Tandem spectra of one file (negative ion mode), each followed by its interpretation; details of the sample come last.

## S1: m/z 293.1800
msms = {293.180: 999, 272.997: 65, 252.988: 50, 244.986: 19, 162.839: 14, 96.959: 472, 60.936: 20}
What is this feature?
Likely formula C14H30O4S ([M-H]-, ion C14H29O4S-). RT = 14.4 min

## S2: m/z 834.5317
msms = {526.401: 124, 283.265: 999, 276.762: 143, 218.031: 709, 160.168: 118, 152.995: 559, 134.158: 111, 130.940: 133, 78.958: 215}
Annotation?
Likely formula C46H78NO10P ([M-H]-, ion C46H77NO10P-). Likely class: Glycerophospholipids. A better scan would help confirm this. (p = 0.76). RT = 13.8 min.
Assigned peaks: 218.031: C7H8NO7-; 283.265: C18H35O2-

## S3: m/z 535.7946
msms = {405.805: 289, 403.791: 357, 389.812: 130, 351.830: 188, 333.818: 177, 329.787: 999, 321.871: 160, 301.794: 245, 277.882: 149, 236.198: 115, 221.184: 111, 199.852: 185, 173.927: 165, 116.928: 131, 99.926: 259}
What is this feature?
Reads as inorganic or metal-containing ion. (p = 0.80). RT = 14.2 min

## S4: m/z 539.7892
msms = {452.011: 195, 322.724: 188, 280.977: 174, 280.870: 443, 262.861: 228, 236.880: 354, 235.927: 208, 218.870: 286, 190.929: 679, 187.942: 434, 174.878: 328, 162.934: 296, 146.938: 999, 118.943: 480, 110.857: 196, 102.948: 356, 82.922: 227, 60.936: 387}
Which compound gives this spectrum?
Reads as inorganic or metal-containing ion. (p = 0.80). RT = 14.3 min

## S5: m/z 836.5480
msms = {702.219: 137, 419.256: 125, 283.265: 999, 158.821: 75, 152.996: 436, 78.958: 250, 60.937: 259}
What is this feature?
Likely formula C46H80NO10P ([M-H]-, ion C46H79NO10P-). Likely class: Glycerophospholipids. A better scan would help confirm this. (p = 0.88). RT = 13.2 min.
Assigned peaks: 152.996: C3H6O5P-; 283.265: C18H35O2-

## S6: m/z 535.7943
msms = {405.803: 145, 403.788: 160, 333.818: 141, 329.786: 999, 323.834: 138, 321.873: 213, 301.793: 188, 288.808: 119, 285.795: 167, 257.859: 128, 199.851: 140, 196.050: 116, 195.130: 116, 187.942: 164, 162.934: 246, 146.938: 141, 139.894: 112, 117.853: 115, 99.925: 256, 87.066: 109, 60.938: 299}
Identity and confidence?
Reads as inorganic or metal-containing ion. (p = 0.80). RT = 13.6 min

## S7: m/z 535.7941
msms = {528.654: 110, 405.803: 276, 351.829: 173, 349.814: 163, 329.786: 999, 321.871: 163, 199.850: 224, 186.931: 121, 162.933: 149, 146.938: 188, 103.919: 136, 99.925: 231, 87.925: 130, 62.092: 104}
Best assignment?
Reads as inorganic or metal-containing ion. (p = 0.80). RT = 13.8 min

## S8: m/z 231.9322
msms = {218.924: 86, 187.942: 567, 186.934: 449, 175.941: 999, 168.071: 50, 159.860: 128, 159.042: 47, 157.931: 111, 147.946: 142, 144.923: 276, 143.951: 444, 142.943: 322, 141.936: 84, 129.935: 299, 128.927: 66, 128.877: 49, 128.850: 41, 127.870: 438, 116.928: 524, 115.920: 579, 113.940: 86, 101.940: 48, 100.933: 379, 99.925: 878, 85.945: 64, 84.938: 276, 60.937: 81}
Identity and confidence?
Reads as inorganic or metal-containing ion. (p = 0.80). RT = 13.8 min

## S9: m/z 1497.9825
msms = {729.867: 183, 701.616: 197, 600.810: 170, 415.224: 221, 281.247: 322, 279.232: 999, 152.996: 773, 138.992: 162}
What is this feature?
Best ion formula, uncertain: C83H144NaO17P2-. Another ion of the same compound would help confirm this. (p = 0.74). RT = 14.2 min.
Assigned peaks: 279.232: C16H32NaO2-; 281.247: C16H34NaO2-; 415.224: C19H37NaO6P-

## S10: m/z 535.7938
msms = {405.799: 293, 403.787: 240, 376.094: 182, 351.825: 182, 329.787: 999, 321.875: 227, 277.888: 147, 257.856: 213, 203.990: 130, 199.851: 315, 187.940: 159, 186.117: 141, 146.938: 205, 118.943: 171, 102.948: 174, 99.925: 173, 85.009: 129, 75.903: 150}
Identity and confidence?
Reads as inorganic or metal-containing ion. (p = 0.80). RT = 13.4 min

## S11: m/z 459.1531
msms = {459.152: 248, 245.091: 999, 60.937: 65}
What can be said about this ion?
Formula candidates: C21H23N4O8- (47% of fragment height). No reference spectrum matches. RT = 14.0 min

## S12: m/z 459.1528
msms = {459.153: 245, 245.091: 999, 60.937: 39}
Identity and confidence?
Formula candidates: C21H23N4O8- (49% of fragment height). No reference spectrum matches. RT = 14.2 min

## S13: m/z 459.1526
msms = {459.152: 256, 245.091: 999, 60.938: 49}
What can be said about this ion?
Formula candidates: C21H23N4O8- (41% of fragment height). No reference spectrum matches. RT = 13.1 min

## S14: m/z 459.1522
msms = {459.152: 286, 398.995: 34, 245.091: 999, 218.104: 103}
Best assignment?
Formula candidates: C21H23N4O8- (71% of fragment height). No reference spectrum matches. RT = 13.4 min

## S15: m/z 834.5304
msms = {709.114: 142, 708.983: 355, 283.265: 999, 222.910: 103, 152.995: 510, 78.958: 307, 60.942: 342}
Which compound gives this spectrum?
Best ion formula, uncertain: C46H77NO10P-. A better scan would help confirm this. RT = 13.4 min

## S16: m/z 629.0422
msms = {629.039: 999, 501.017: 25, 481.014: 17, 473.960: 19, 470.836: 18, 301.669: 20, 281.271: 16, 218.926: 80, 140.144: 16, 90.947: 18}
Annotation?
Reads as inorganic or metal-containing ion. (p = 0.65). RT = 14.3 min

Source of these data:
Organism: Danio rerio
Instrument: Thermo Q Exactive HF-X Orbitrap
Time: 4 weeks
Genotype: tango2 mutant
Material: muscle
Method: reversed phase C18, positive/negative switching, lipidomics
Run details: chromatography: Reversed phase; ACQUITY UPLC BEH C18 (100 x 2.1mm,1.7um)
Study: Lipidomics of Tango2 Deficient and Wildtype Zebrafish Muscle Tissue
